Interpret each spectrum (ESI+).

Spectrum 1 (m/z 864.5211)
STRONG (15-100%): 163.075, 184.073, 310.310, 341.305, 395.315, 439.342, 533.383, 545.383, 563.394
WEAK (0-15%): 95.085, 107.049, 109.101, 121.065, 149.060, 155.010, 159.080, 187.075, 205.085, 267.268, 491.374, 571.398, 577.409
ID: Small ions: 109.101 C8H13+, 95.085 C7H11+. Formula: undetermined. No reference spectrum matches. Retention time: 29.8 min.

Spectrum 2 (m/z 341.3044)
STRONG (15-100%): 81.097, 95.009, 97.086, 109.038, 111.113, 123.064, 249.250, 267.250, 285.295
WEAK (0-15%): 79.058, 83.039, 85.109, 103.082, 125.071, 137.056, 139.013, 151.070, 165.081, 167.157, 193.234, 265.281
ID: Ion formula probably C21H41O3+. A better scan would help confirm this. Much of the strong signal is not assigned to this ion. Retention time: 30.3 min.

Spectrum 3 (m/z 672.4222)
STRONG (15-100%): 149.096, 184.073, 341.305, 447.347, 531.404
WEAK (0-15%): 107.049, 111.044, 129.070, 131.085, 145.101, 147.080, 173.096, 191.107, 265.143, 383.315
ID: Ion formula probably C35H63NO9P+. Class: Glycerophospholipids. A better scan would help confirm this. Confidence 0.69. Retention time: 27.9 min.
Peak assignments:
131.085 C10H11+
145.101 C11H13+
147.080 C10H11O+
149.096 C10H13O+
173.096 C12H13O+
184.073 C5H15NO4P+
191.107 C12H15O2+
265.143 C15H21O4+
341.305 C21H41O3+
383.315 C23H43O4+
447.347 C28H47O4+
531.404 C33H55O5+

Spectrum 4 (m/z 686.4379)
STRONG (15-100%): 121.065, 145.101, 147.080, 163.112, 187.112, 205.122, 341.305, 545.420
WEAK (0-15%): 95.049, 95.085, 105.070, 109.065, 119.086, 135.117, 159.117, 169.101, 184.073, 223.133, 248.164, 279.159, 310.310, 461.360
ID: Precursor loses C2H8NO4P to 545.420. Small ions: 145.101 C11H13+. Ranked ion formulas (unconfirmed): C36H65NO9P+, score 0.31. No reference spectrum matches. Retention time: 29.3 min.

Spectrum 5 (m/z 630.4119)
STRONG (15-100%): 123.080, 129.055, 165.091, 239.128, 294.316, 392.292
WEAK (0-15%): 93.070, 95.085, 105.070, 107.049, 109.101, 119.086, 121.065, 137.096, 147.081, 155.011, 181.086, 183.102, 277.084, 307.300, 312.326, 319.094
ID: Ion formula probably C33H61NO8P+. A better scan would help confirm this. Confidence 0.63. Retention time: 28.6 min.
Peak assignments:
107.049 C7H7O+
119.086 C9H11+
121.065 C8H9O+
123.080 C8H11O+
129.055 C6H9O3+
137.096 C9H13O+
147.081 C10H11O+
155.011 C3H8O5P+
165.091 C10H13O2+
181.086 C10H13O3+
183.102 C10H15O3+
239.128 C13H19O4+
294.316 C20H40N+
307.300 C21H39O+
319.094 C13H20O7P+
392.292 C20H43NO4P+
Candidates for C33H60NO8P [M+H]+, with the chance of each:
CCCCCC=CCC=CCC=CCCCCCCCCC(=O)OCC(O)COP(=O)(O)OCCNC(=O)CCCCC 0.09
none of these 0.91

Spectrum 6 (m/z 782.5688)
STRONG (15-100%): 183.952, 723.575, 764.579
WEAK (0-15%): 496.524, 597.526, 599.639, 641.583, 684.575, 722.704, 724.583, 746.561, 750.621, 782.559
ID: Ion formula probably C44H81NO8P+. Much of the strong signal is not assigned to this ion. Retention time: 30.3 min.

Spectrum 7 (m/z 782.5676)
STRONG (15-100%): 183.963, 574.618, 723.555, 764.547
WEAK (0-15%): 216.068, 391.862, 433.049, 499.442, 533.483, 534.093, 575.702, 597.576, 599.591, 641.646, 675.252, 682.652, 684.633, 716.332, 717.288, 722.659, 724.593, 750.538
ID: Ion formula probably C44H81NO8P+. Retention time: 28.9 min.

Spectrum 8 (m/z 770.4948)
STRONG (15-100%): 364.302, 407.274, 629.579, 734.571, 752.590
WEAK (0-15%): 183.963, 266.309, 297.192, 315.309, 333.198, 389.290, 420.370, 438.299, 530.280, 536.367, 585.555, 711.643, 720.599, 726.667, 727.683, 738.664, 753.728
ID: Ion formula probably C41H73NO10P+. Much of the strong signal is not assigned to this ion. Retention time: 27.9 min.

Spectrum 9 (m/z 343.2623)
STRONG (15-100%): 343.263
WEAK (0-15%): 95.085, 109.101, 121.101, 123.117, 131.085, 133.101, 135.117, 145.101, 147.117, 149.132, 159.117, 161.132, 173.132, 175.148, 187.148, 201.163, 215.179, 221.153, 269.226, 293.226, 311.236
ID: A weak lead: FA 22:6 methyl ester, C23H34O2, [M+H]+. Confidence 0.59. Retention time: 30.6 min.
Peak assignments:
95.085 C7H11+
109.101 C8H13+
121.101 C9H13+
123.117 C9H15+
131.085 C10H11+
133.101 C10H13+
135.117 C10H15+
145.101 C11H13+
147.117 C11H15+
149.132 C11H17+
159.117 C12H15+
161.132 C12H17+
173.132 C13H17+
175.148 C13H19+
187.148 C14H19+
201.163 C15H21+
215.179 C16H23+
221.153 C14H21O2+
269.226 C20H29+ loss of C3H6O2
293.226 C22H29+ loss of CH6O2
311.236 C22H31O+ loss of CH4O
343.263 C23H35O2+ (precursor)

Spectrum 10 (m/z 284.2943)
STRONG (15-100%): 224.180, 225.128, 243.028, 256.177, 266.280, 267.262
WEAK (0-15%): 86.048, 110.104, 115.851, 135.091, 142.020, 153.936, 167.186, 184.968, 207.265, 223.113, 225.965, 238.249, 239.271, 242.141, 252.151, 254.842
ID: Ion formula probably C18H38NO+. Much of the strong signal is not assigned to this ion. Retention time: 29.1 min.

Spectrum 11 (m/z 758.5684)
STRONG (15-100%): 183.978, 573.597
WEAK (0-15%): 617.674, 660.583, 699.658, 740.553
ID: Ion formula probably C42H81NO8P+. Class: Glycerophospholipids. Confidence 0.89. Retention time: 28.0 min.
Peak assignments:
573.597 C40H77O+

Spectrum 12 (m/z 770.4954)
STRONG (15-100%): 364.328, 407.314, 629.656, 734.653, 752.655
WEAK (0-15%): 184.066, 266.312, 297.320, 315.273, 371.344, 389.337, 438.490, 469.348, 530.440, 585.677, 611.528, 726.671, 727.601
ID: Ion formula probably C41H73NO10P+. A better scan would help confirm this. Much of the strong signal is not assigned to this ion. Retention time: 28.9 min.

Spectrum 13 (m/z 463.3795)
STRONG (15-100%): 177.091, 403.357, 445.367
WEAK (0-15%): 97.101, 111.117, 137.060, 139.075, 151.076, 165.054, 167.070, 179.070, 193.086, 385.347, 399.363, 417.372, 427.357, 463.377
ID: Likely formula C29H50O4 ([M+H]+, ion C29H51O4+). Confidence 0.87. Retention time: 28.3 min.
Peak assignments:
137.060 C8H9O2+
139.075 C8H11O2+
167.070 C9H11O3+
177.091 C11H13O2+
179.070 C10H11O3+
399.363 C28H47O+ loss of CH2O2 + H2O
403.357 C27H47O2+ loss of C2H4O2
417.372 C28H49O2+ loss of CH2O2
427.357 C29H47O2+ loss of 2 H2O
445.367 C29H49O3+ loss of H2O
463.377 C29H51O4+ (precursor)
Candidates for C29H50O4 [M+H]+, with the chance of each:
CC1=C(C)C(=O)C2(CCC(C)(O)CCCC(C)CCCC(C)CCCC(C)C)OC2(C)C1=O 0.12
Alpha-Tocospiro A, CC(=O)C1(O)C(C)=C(C)C(=O)C12CCC(C)(CCCC(C)CCCC(C)CCCC(C)C)O2 0.11
CC1=C(CCC(C)(O)CCCC(C)CCCC(C)CCCC(C)C)C(=O)C2(C)OC2(C)C1=O 0.11
CC(=O)C12OC(C)(CCCC(C)CCCC(C)CCCC(C)C)CCC1(O)C(=O)C(C)=C2C 0.05
CC1=C2CCC(C)(CCCC(C)CCCC(C)CCCC(C)C)OC23OC3(C)C(C)(O)C1=O 0.03
none of these 0.58

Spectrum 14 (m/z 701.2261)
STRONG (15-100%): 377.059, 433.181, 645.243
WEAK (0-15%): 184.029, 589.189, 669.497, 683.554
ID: Ranked ion formulas (unconfirmed): C24H46O21P+, score 0.10. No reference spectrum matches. Retention time: 29.0 min.

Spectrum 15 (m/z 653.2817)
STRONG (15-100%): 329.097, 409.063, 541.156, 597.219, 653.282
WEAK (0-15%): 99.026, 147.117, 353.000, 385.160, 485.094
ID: Precursor loses C4H8 to 597.219. Ranked ion formulas (unconfirmed): C36H40F3N2O6+, score 0.42. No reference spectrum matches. Retention time: 28.2 min.

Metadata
Organism or sample type: Papio anubis
Mass spectrometer: LTQ Orbitrap Velos (Thermo Scientific)
Material: fetal cardiac tissue
Title: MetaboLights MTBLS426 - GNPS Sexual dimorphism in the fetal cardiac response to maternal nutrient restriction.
